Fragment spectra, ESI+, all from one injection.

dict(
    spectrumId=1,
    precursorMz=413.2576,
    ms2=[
    (89.0576,4.69),
    (101.0644,4.26),
    (107.0831,4.38),
    (127.1455,6.54),
    (133.0780,5.62),
    (151.0961,49.10,"C6H15O4+"),
    (152.0996,10.55),
    (168.0922,4.44),
    (183.2098,8.58,"C13H27+"),
    (230.0501,6.11),
    (231.0526,5.18,"C6H15O7S+"),
    (232.0618,4.13),
    (271.2530,5.80),
    (300.2357,4.20),
    (333.2991,100.00,"C19H41O4+"),
    (334.3012,37.08),
    (335.3148,5.18),
    (397.4258,4.44)
]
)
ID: Tentatively 2-[2-(2-tridecoxyethoxy)ethoxy]ethyl hydrogen sulfate, CCCCCCCCCCCCCOCCOCCOCCOS(=O)(=O)O or a related isomer (C19H40O7S, [M+H]+). Likely class: Organic sulfuric acids and derivatives. This scan alone may not settle the call. Estimated probability 0.54. tR 366 s.
Structure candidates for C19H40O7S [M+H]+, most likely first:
2-[2-(2-tridecoxyethoxy)ethoxy]ethyl hydrogen sulfate, CCCCCCCCCCCCCOCCOCCOCCOS(=O)(=O)O: 54%
something else: 46%

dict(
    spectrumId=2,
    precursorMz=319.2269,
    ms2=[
    (93.0687,6.40,"C7H9+"),
    (107.0886,5.58),
    (126.1314,4.97),
    (129.0689,4.76,"C10H9+"),
    (139.0754,4.35,"C8H11O2+"),
    (149.0934,5.48),
    (159.1157,11.47,"C12H15+"),
    (171.0882,5.12),
    (171.1175,5.58,"C13H15+"),
    (173.1304,4.87,"C13H17+"),
    (217.1553,14.50),
    (243.1301,5.22),
    (254.1948,5.02),
    (255.2120,24.33,"C19H27+"),
    (257.2299,4.51),
    (273.2207,41.97,"C19H29O+"),
    (274.2260,9.63),
    (319.2255,100.00,"precursor")
]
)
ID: Likely formula C20H30O3 ([M+H]+, ion C20H31O3+). Estimated probability 0.72. tR 359 s.

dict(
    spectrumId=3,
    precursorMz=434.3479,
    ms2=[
    (212.2357,3.66),
    (240.2301,100.00,"C15H30NO+"),
    (241.2348,22.78),
    (242.2343,2.46),
    (355.2794,6.81),
    (390.3197,3.80),
    (406.3535,4.69,"C22H48NO5+"),
    (434.3466,51.42,"precursor")
]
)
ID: Ion formula probably C23H48NO6+. Estimated probability 0.55. tR 361 s.
Structure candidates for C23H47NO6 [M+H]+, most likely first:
CCCCCCCCCCCCN(C=O)CCOCCOCCOCCOCCO (in silico): 20%
something else: 80%

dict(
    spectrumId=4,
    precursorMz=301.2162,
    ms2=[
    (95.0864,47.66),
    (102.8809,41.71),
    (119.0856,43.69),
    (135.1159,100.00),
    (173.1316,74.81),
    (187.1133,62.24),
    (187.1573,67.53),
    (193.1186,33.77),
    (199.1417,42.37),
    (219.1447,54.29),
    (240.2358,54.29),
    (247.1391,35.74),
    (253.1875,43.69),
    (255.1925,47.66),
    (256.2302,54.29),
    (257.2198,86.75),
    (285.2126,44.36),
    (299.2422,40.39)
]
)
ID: Ion formula probably C18H30NaO2+. This ion alone may not settle the call. tR 356 s.

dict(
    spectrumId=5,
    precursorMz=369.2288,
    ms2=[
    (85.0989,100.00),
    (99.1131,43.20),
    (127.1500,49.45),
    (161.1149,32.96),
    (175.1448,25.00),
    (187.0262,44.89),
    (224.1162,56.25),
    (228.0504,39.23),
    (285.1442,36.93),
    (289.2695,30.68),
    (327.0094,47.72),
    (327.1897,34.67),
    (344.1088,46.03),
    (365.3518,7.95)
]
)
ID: Ion formula probably C17H37O6S+. This scan alone may not settle the call. Much of the strong signal is not assigned to this ion. tR 355 s.

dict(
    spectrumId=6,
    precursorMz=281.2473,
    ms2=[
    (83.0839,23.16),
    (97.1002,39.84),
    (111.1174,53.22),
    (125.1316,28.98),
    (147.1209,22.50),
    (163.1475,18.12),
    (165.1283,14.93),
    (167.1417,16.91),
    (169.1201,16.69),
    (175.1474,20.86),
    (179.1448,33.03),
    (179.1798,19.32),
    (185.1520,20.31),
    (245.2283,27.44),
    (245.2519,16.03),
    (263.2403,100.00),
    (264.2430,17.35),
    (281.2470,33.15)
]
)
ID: Losses from the precursor: 2 H2O to 245.2283. Fragments with one fitting formula: 125.1316 C9H17+, 111.1174 C8H15+, 97.1002 C7H13+, 83.0839 C6H11+. tR 367 s.

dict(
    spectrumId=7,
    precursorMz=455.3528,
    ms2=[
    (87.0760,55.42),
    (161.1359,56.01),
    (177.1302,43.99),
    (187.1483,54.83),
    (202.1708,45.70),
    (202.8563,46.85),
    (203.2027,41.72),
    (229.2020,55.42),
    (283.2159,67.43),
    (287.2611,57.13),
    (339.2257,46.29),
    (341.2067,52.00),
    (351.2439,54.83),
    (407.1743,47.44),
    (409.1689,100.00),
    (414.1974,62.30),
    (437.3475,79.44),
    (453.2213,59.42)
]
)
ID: Ion formula C30H47O3+; adduct and structure open. This scan alone may not settle the call. Much of the strong signal is not assigned to this ion. tR 357 s.

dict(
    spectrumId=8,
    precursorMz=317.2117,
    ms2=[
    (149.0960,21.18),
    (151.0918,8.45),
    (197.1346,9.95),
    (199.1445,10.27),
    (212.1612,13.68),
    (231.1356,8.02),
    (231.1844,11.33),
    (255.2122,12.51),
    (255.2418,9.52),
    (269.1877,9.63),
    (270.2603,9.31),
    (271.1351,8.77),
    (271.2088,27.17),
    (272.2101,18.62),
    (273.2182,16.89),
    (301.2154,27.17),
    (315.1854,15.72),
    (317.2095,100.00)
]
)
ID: Likely formula C20H28O3 ([M+H]+, ion C20H29O3+). tR 355 s.

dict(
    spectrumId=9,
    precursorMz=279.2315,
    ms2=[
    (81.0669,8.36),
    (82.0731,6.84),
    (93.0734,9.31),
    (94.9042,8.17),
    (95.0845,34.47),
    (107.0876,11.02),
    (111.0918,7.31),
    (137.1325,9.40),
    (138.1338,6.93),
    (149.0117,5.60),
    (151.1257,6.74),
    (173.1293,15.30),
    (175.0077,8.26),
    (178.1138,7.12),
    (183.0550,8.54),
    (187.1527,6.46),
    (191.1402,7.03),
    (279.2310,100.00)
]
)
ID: Ion formula C18H31O2+; adduct and structure open. This scan alone may not settle the call. tR 358 s.

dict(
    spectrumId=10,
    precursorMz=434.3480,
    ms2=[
    (212.2330,5.56),
    (240.2303,100.00,"C15H30NO+"),
    (241.2334,23.32),
    (284.2541,2.13),
    (355.2844,13.02,"C21H39O4+"),
    (356.2855,6.11),
    (390.3235,4.61,"C21H44NO5+"),
    (406.3518,3.99),
    (434.3469,57.32,"precursor")
]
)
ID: Likely formula C23H47NO6 ([M+H]+, ion C23H48NO6+). Estimated probability 0.82. tR 362 s.
Structure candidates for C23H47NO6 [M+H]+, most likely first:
CCCCCCCCCCCCN(C=O)CCOCCOCCOCCOCCO (in silico): 23%
something else: 77%

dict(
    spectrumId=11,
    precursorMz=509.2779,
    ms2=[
    (134.0862,3.29),
    (141.1272,3.91),
    (175.1365,4.33),
    (191.1329,4.41),
    (208.1352,3.37),
    (239.1507,3.45),
    (249.1850,4.54),
    (270.2413,11.20),
    (271.2520,3.58),
    (275.1652,3.45),
    (361.1969,4.50),
    (377.1905,4.04),
    (385.2868,9.33),
    (386.2888,4.54),
    (429.3186,100.00,"C22H46NaO6+"),
    (430.3198,24.65),
    (493.2900,3.58),
    (507.3031,15.99)
]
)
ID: Tentatively C12-alkyl-5-ethoxy-sulfate, CCCCCCCCCCCCOCCOCCOCCOCCOCCOS(=O)(=O)O or a related isomer (C22H46O9S, [M+Na]+). This scan alone may not settle the call. Estimated probability 0.58. tR 355 s.
Structure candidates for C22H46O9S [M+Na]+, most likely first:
C12-alkyl-5-ethoxy-sulfate, CCCCCCCCCCCCOCCOCCOCCOCCOCCOS(=O)(=O)O: 58%
something else: 42%

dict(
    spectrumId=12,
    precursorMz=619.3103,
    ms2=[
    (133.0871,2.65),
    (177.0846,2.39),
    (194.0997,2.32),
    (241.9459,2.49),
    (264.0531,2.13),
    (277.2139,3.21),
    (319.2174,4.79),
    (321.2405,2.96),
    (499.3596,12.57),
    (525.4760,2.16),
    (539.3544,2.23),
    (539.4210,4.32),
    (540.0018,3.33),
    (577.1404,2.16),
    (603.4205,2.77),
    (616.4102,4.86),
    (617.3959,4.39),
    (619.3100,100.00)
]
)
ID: Losses from the precursor: SO3 to 539.3544. tR 367 s.

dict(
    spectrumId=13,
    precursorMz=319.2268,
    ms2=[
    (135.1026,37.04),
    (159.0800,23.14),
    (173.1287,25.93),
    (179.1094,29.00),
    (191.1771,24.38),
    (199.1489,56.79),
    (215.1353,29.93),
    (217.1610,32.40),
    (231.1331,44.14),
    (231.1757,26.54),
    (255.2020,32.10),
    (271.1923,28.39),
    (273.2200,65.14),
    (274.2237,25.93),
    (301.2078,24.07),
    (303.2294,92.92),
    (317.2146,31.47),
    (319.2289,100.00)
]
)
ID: Likely formula C20H30O3 ([M+H]+, ion C20H31O3+). tR 367 s.

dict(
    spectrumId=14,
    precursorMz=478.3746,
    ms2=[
    (212.2362,3.85),
    (240.2310,100.00,"C15H30NO+"),
    (241.2342,11.53),
    (399.3065,7.47,"C23H43O5+"),
    (434.3437,12.35,"C23H48NO6+"),
    (435.3487,2.14),
    (450.3755,4.67,"C24H52NO6+"),
    (478.3714,47.61,"precursor")
]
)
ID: Ion formula probably C25H52NO7+. Estimated probability 0.54. tR 362 s.
Structure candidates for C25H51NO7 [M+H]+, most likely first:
CCCCCCCCCCCCN(C=O)CCOCCOCCOCCOCCOCCO (in silico): 20%
something else: 80%

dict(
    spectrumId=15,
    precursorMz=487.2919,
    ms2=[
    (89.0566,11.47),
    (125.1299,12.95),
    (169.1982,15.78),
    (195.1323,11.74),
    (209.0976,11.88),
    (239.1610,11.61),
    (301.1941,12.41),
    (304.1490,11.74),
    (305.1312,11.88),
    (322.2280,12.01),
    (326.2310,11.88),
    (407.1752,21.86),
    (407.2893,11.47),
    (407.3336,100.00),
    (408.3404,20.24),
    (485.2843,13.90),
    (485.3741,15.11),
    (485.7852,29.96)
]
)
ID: Ion formula C22H47O9S+; adduct and structure open. This scan alone may not settle the call. Much of the strong signal is not assigned to this ion. tR 357 s.

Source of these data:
Sample origin: Homo sapiens
Instrument: maXis
Preparation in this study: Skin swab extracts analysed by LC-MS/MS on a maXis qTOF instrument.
This injection: material: skin swab extract
Project: skin swabs
